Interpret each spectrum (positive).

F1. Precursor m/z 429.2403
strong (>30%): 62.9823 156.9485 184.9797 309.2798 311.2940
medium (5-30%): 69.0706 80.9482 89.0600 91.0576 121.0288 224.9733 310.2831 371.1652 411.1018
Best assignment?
Fragments with one fitting formula: 89.0600 C4H9O2+, 69.0706 C5H9+. Eluted at 13.7 min.

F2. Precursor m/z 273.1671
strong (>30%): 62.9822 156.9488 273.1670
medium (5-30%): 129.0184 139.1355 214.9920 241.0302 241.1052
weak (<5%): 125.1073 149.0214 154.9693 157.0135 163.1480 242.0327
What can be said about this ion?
Fragments with one fitting formula: 163.1480 C12H19+, 125.1073 C7H13N2+. Eluted at 13.7 min.

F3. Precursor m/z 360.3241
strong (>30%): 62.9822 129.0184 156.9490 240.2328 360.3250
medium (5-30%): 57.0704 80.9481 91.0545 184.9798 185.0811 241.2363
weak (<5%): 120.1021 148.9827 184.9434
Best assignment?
Fragments with one fitting formula: 91.0545 C7H7+, 57.0704 C4H9+. Eluted at 13.8 min.

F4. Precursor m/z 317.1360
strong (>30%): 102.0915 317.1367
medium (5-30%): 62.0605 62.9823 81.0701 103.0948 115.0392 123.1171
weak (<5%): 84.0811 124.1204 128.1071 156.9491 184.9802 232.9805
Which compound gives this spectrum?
Fragments with one fitting formula: 123.1171 C9H15+, 115.0392 C5H7O3+, 81.0701 C6H9+, 62.0605 C2H8NO+. Eluted at 13.8 min.

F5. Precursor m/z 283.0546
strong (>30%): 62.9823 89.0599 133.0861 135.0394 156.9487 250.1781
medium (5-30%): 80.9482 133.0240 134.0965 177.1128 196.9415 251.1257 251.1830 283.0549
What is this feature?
Fragments with one fitting formula: 89.0599 C4H9O2+. Possible markers: 89.0599 (polyethylene glycol unit). Eluted at 13.8 min.

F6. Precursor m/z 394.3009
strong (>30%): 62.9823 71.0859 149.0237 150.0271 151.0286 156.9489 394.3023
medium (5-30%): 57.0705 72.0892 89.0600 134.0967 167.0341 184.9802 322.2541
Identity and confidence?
Fragments with one fitting formula: 134.0967 C9H12N+, 89.0600 C4H9O2+, 71.0859 C5H11+, 57.0705 C4H9+. Eluted at 13.8 min.

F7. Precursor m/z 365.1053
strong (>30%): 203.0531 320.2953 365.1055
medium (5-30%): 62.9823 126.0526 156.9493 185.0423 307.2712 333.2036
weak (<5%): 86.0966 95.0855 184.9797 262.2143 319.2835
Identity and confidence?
Losses from the precursor: C6H10O5 to 203.0531, C6H12O6 to 185.0423. Eluted at 13.8 min.

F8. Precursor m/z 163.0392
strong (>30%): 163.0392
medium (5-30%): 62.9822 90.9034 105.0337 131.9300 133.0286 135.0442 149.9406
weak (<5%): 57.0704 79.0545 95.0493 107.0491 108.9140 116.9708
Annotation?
Ion formula C9H7O3+; adduct and structure open. Eluted at 13.8 min.

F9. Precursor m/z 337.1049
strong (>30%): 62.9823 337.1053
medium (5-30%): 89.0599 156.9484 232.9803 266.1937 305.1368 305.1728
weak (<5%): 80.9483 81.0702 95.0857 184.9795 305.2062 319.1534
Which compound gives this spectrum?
Fragments with one fitting formula: 95.0857 C7H11+, 89.0599 C4H9O2+, 81.0702 C6H9+. Possible markers: 89.0599 (polyethylene glycol unit). Eluted at 13.8 min.

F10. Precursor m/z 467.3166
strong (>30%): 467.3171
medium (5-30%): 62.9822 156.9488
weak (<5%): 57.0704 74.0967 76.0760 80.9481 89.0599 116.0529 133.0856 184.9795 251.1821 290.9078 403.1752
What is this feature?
Fragments with one fitting formula: 89.0599 C4H9O2+, 76.0760 C3H10NO+, 74.0967 C4H12N+, 57.0704 C4H9+. Possible markers: 89.0599 (polyethylene glycol unit). Eluted at 13.8 min.

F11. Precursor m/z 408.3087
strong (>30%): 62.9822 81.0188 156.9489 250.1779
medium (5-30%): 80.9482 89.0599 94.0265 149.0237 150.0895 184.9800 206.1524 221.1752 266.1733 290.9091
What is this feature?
Fragments with one fitting formula: 89.0599 C4H9O2+. Possible markers: 89.0599 (polyethylene glycol unit). Eluted at 13.8 min.

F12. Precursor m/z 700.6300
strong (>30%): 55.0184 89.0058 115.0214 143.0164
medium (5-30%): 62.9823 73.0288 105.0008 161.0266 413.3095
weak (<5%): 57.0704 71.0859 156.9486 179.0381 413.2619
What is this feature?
Fragments with one fitting formula: 73.0288 C3H5O2+, 55.0184 C3H3O+. Eluted at 13.8 min.

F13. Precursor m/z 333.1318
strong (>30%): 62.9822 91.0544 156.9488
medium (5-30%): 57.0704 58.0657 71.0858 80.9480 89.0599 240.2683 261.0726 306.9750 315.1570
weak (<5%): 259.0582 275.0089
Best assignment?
Fragments with one fitting formula: 91.0544 C7H7+, 89.0599 C4H9O2+, 71.0858 C5H11+, 58.0657 C3H8N+, 57.0704 C4H9+. Possible markers: 91.0544 (benzyl or tropylium), 89.0599 (polyethylene glycol unit). Eluted at 13.9 min.

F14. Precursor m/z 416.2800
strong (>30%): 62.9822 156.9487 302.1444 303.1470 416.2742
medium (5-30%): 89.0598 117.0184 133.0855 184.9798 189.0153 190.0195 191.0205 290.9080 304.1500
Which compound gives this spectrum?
Fragments with one fitting formula: 89.0598 C4H9O2+. Possible markers: 89.0598 (polyethylene glycol unit). Eluted at 13.9 min.

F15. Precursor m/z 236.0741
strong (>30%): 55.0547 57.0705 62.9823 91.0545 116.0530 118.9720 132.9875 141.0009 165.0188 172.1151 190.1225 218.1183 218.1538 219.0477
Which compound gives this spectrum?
Ion formula probably C12H14NO2S+. Eluted at 13.9 min.

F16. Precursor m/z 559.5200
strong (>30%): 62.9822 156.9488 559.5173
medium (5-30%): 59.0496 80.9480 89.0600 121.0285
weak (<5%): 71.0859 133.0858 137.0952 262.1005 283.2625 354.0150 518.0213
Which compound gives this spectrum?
Fragments with one fitting formula: 89.0600 C4H9O2+, 71.0859 C5H11+, 59.0496 C3H7O+. Eluted at 13.9 min.

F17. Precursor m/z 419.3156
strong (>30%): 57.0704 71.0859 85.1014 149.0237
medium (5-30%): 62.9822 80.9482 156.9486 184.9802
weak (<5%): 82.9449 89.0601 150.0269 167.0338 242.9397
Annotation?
Likely formula C26H42O4 ([M+H]+, ion C26H43O4+). Class: Benzene and substituted derivatives. Eluted at 13.9 min.
Fragment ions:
  149.0237 C8H5O3+
  85.1014 C6H13+
  71.0859 C5H11+
  57.0704 C4H9+
Candidates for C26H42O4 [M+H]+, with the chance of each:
  Diisononyl phthalate, CC(C)CCCCCCOC(=O)c1ccccc1C(=O)OCCCCCCC(C)C (0.30)
  Bis(3,5,5-trimethylhexyl) phthalate, CC(CCOC(=O)c1ccccc1C(=O)OCCC(C)CC(C)(C)C)CC(C)(C)C (0.05)
  bis(2,4-dimethylheptyl) benzene-1,2-dicarboxylate, CCCC(C)CC(C)COC(=O)c1ccccc1C(=O)OCC(C)CC(C)CCC (0.03)
  not listed (0.62)

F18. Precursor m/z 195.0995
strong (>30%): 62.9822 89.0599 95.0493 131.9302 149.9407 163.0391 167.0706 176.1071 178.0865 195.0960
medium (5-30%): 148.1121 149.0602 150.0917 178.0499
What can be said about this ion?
Ion formula probably C9H16NaO3+. The call may need more than this one scan. Eluted at 13.9 min.

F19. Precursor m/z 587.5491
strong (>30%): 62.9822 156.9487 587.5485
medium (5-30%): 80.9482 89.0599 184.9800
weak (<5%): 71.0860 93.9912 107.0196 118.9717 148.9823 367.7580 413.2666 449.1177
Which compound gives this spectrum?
Ion formula probably C36H72N2NaO2+. This ion alone may not settle the call. Eluted at 13.9 min.

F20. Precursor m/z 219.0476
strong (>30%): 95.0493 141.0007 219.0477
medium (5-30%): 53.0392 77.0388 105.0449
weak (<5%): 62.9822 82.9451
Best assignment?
Likely Diphenylsulfone, O=S(=O)(c1ccccc1)c1ccccc1 (C12H10O2S, [M+H]+). Class: Benzene and substituted derivatives. Eluted at 13.9 min.
Fragment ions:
  219.0477 C12H11O2S+ (precursor)
  141.0007 C6H5O2S+ (piece *S(=O)(=O)c1ccccc1)
  95.0493 C6H7O+
  77.0388 C6H5+ phenyl
  53.0392 C4H5+
Candidates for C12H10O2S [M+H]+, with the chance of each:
  Diphenylsulfone, O=S(=O)(c1ccccc1)c1ccccc1 (0.90)
  not listed (0.10)

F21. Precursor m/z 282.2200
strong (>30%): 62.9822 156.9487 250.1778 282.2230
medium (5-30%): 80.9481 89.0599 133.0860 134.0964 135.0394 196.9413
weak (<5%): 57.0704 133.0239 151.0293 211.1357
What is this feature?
Fragments with one fitting formula: 134.0964 C9H12N+, 57.0704 C4H9+. Eluted at 13.9 min.

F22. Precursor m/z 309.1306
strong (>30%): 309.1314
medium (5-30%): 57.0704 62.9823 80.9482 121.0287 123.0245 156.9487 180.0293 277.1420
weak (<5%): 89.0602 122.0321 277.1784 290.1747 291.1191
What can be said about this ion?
Fragments with one fitting formula: 89.0602 C4H9O2+, 57.0704 C4H9+. Eluted at 13.9 min.

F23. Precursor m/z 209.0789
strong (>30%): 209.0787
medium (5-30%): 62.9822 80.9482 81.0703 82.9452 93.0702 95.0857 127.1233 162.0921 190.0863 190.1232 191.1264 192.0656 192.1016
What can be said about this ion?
Fragments with one fitting formula: 95.0857 C7H11+, 93.0702 C7H9+, 81.0703 C6H9+. Eluted at 13.9 min.

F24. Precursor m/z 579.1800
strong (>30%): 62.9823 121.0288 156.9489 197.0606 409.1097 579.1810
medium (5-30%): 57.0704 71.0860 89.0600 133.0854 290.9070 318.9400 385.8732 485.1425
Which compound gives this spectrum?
Fragments with one fitting formula: 89.0600 C4H9O2+, 71.0860 C5H11+, 57.0704 C4H9+. Eluted at 13.9 min.

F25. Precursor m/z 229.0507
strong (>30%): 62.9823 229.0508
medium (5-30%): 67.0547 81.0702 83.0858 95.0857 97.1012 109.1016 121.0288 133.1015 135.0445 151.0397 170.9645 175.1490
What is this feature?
No annotation. Eluted at 13.9 min.

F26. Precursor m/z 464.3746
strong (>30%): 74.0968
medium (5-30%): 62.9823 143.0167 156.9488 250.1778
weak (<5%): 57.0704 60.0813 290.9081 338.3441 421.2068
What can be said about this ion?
Fragments with one fitting formula: 74.0968 C4H12N+. Tentative formulas, best first: C28H50NO4+ 0.55. If right, neutral C28H49NO4, [M+H]+. Eluted at 14.0 min.

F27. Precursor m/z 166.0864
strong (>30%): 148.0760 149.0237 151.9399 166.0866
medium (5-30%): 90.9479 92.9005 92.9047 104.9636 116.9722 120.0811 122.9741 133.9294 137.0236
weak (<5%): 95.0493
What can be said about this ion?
Likely formula C9H11NO2 ([M+H]+, ion C9H12NO2+). Eluted at 14.0 min.

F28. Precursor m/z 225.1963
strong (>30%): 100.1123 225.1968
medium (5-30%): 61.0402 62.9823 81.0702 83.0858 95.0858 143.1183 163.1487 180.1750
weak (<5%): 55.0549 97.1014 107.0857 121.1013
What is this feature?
Tentatively Dicyclohexylurea, O=C(NC1CCCCC1)NC1CCCCC1 or a related isomer (C13H24N2O, [M+H]+). Eluted at 14.0 min.
Fragment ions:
  225.1968 C13H25N2O+ (precursor)
  180.1750 C12H22N+
  163.1487 C12H19+
  143.1183 C7H15N2O+
  121.1013 C9H13+
  107.0857 C8H11+
  100.1123 C6H14N+
  97.1014 C7H13+
  95.0858 C7H11+
  83.0858 C6H11+
  81.0702 C6H9+
  55.0549 C4H7+
Candidates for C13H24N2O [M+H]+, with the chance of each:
  Dicyclohexylurea, O=C(NC1CCCCC1)NC1CCCCC1 (0.37)
  not listed (0.63)

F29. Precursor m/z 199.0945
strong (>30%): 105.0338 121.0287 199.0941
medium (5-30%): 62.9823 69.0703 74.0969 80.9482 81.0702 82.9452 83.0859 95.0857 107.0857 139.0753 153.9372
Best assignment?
Fragments with one fitting formula: 83.0859 C6H11+, 69.0703 C5H9+. Eluted at 14.0 min.

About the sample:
Acquired on: Q Exactive
Run type: blank
Method: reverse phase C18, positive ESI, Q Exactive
Project: ABX 3D Mouse Plates 1-16
Accession: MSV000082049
